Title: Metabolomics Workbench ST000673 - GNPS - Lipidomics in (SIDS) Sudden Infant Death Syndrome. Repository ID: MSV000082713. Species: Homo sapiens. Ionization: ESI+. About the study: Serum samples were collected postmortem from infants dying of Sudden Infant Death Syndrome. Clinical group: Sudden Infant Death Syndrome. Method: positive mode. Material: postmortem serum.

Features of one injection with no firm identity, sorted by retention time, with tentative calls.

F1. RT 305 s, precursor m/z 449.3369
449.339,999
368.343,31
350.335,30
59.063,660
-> Best ion formula, uncertain: C29H46NaO2+. Another ion of the same compound would help confirm this.

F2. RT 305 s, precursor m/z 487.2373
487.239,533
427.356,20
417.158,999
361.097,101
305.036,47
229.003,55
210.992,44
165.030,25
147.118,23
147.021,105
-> Ion C24H41O6P2+, likely [M+H]+ of C24H40O6P2; structure open. (p = 0.78).
Fragment ions: 487.239: precursor; 417.158: C19H31O6P2+ (C5H10 lost); 361.097: C15H23O6P2+ (C9H18 lost); 229.003: C5H11O6P2+; 210.992: C5H9O5P2+; 147.021: C5H8O3P+
Chance of each structure for C24H40O6P2 [M+H]+: CC(C)(C)COP1OCC2(CO1)COP(Oc1ccc(C(C)(C)C)cc1C(C)(C)C)OC2 (in silico), p=0.20; other, p=0.80

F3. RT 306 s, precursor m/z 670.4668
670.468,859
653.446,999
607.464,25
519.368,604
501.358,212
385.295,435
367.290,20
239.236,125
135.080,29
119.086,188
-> Best ion formula, uncertain: C40H64NO7+. (p = 0.62).
Fragment ions: 670.468: precursor; 519.368: C31H51O6+ (C9H13NO lost); 501.358: C31H49O5+ (C9H15NO2 lost); 385.295: C22H41O5+; 239.236: C16H31O+; 119.086: C9H11+
